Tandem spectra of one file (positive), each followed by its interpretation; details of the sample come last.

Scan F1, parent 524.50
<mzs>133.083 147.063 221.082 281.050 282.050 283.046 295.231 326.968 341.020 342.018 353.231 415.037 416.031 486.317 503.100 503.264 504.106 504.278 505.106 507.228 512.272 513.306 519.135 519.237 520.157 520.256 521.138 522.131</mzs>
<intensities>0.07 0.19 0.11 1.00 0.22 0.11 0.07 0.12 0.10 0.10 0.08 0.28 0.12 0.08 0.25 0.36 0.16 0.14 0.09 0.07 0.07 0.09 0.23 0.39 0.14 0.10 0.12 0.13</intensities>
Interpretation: Reads as siloxane background ion. A better scan would help confirm this. Estimated probability 0.93. Eluted at 10.9 min.

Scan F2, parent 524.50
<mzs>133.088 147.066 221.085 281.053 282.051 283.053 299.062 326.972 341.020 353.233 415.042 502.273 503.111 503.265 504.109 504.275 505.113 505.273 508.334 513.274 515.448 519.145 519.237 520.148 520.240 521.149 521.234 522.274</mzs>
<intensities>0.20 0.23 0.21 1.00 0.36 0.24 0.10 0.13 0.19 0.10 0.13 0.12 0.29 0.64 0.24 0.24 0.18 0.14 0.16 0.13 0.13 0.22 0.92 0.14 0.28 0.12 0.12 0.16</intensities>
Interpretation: Reads as siloxane background ion. A better scan would help confirm this. Estimated probability 0.93. Eluted at 10.9 min.

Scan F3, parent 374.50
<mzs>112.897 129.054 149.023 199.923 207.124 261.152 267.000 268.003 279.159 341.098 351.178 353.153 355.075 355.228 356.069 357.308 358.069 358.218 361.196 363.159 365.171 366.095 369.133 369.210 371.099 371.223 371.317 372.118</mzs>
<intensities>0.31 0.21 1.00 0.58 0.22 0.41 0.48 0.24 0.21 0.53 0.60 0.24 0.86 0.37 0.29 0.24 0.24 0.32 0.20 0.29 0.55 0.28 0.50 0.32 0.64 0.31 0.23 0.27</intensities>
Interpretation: Reads as siloxane background ion. A better scan would help confirm this. Estimated probability 0.93. Eluted at 10.9 min.

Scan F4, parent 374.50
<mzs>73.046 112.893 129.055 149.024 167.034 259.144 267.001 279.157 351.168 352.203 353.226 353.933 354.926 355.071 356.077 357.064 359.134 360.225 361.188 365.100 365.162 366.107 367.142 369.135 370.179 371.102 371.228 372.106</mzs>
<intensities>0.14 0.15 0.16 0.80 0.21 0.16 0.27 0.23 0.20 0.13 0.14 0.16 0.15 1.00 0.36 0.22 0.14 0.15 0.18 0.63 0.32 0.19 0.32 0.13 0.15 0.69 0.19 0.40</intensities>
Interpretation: Reads as siloxane background ion. A better scan would help confirm this. Estimated probability 0.93. Eluted at 10.9 min.

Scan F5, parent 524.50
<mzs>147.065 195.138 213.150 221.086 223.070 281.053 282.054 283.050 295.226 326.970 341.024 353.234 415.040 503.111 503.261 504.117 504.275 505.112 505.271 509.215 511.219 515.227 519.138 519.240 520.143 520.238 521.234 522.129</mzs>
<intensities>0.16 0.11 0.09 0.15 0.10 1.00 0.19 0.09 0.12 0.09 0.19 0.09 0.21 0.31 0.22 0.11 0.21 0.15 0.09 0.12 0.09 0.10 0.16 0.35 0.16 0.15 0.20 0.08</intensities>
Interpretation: Reads as siloxane background ion. A better scan would help confirm this. Estimated probability 0.93. Eluted at 10.9 min.

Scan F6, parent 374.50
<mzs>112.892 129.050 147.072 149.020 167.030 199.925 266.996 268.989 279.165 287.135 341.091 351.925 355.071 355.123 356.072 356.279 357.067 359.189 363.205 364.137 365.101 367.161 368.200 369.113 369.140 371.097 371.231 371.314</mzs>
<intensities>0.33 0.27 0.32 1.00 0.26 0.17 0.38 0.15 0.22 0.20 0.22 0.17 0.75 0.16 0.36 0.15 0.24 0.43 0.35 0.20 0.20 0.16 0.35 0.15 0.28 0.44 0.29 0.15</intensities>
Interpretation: Reads as siloxane background ion. A better scan would help confirm this. Estimated probability 0.93. Eluted at 10.9 min.

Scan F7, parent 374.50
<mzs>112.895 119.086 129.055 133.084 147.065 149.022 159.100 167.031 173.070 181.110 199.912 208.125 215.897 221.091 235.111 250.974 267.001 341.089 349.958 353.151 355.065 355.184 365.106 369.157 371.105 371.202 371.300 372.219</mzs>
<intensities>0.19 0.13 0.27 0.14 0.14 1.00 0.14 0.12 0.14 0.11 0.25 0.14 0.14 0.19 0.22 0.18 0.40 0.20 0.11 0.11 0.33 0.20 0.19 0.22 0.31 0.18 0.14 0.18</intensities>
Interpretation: Reads as siloxane background ion. A better scan would help confirm this. Estimated probability 0.93. Eluted at 10.9 min.

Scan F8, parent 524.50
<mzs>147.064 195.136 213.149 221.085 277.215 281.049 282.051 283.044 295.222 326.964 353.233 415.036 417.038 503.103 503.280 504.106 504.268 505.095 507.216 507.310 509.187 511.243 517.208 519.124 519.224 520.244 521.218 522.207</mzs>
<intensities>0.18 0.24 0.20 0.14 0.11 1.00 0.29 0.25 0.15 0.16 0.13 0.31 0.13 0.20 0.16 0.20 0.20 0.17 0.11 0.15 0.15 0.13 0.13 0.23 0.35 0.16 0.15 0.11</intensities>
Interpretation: Reads as siloxane background ion. A better scan would help confirm this. Estimated probability 0.93. Eluted at 10.9 min.

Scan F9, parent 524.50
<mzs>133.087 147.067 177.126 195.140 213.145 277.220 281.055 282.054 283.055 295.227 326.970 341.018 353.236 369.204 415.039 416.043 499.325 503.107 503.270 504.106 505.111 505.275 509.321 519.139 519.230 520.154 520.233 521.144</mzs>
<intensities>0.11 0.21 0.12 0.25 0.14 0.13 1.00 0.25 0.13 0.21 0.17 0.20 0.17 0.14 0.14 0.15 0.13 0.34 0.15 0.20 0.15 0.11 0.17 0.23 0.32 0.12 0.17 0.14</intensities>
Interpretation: Reads as siloxane background ion. A better scan would help confirm this. Estimated probability 0.93. Eluted at 11.0 min.

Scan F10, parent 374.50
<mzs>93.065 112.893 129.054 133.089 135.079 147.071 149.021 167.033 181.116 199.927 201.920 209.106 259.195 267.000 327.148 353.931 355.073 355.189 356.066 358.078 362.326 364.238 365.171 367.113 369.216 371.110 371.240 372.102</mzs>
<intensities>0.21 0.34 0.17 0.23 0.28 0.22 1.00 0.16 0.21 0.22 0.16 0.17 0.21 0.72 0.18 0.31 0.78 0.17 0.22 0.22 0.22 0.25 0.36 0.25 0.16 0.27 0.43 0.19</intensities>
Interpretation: Reads as siloxane background ion. A better scan would help confirm this. Estimated probability 0.93. Eluted at 11.0 min.

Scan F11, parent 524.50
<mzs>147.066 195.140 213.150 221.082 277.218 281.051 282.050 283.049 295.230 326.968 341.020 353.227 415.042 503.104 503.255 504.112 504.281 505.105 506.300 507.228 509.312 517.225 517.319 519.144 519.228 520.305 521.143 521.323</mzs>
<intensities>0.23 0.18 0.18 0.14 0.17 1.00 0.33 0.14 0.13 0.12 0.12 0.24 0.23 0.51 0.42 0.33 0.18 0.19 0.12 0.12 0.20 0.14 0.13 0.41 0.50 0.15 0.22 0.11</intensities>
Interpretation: Reads as siloxane background ion. A better scan would help confirm this. Estimated probability 0.93. Eluted at 11.0 min.

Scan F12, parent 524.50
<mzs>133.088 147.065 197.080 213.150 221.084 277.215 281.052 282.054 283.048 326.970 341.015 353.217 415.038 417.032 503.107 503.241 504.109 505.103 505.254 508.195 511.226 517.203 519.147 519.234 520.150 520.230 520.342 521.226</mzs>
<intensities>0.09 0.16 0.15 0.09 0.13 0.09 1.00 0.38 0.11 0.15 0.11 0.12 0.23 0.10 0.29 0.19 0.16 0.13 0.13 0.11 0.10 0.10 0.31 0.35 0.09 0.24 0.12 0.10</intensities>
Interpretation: Reads as siloxane background ion. A better scan would help confirm this. Estimated probability 0.93. Eluted at 11.0 min.

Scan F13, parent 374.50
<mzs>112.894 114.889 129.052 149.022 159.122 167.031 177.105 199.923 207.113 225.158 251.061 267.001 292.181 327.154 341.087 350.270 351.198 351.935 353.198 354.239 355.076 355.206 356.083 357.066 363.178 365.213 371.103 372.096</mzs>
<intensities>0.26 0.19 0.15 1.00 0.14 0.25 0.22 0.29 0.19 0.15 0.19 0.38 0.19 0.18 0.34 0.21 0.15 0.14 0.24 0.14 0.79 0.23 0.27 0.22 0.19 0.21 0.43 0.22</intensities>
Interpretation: Reads as siloxane background ion. A better scan would help confirm this. Estimated probability 0.93. Eluted at 11.0 min.

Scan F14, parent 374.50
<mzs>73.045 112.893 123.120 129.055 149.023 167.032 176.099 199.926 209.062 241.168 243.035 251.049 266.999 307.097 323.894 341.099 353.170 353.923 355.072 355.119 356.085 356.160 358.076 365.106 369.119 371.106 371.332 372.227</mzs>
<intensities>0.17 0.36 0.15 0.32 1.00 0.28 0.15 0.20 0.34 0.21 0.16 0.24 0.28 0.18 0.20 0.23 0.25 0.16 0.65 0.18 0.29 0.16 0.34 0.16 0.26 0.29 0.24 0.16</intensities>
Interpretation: Reads as siloxane background ion. A better scan would help confirm this. Estimated probability 0.93. Eluted at 11.0 min.

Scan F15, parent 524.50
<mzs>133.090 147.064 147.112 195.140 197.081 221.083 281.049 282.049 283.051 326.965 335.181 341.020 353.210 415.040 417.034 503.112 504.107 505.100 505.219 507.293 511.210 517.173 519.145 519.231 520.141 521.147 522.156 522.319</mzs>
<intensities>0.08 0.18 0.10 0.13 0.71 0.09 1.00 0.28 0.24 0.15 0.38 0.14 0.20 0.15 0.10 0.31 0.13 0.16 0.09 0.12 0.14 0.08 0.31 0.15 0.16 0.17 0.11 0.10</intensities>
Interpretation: Reads as siloxane background ion. A better scan would help confirm this. Estimated probability 0.93. Eluted at 11.0 min.

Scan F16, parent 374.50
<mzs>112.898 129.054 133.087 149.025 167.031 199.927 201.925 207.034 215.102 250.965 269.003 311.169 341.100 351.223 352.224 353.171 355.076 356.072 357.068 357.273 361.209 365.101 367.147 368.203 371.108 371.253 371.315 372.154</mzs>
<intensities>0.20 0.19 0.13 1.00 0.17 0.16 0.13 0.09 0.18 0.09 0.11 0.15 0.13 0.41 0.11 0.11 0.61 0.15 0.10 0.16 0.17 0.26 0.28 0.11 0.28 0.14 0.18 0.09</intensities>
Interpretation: Reads as siloxane background ion. A better scan would help confirm this. Estimated probability 0.93. Eluted at 11.0 min.

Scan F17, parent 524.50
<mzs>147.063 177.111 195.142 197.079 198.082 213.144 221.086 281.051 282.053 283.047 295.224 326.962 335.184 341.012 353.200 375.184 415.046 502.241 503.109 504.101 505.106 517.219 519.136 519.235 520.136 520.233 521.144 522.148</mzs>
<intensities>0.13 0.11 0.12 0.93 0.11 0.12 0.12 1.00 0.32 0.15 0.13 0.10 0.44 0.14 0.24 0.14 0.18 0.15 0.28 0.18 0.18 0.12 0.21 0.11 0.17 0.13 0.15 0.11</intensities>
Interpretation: Reads as siloxane background ion. A better scan would help confirm this. Estimated probability 0.93. Eluted at 11.0 min.

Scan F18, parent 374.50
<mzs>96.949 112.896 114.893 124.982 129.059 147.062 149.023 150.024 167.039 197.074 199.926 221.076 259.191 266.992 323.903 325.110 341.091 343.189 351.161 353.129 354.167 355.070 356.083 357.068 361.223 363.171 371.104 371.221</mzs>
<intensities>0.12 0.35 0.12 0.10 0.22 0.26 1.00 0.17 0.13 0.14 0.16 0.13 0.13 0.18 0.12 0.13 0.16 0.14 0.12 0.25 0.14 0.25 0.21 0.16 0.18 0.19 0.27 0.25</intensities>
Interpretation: Reads as siloxane background ion. A better scan would help confirm this. Estimated probability 0.93. Eluted at 11.0 min.

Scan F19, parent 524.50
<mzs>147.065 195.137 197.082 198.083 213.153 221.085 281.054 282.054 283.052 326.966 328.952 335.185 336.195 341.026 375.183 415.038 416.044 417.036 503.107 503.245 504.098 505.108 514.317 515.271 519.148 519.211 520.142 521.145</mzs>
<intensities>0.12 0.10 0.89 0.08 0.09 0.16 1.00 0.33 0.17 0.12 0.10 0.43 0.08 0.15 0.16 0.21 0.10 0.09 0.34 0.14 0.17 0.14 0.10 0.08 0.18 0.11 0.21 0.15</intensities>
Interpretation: Reads as siloxane background ion. A better scan would help confirm this. Estimated probability 0.93. Eluted at 11.0 min.

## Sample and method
Organism or sample type: Homo sapiens
Acquired on: TripleTOF 5600+
Method: SWATH positive mode
Clinical group: NASH without carcinoma
Material: serum
Dataset: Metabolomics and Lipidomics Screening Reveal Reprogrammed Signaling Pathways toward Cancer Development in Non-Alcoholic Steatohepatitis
Tags: NASH, HCC, Cancer, Metabolomics
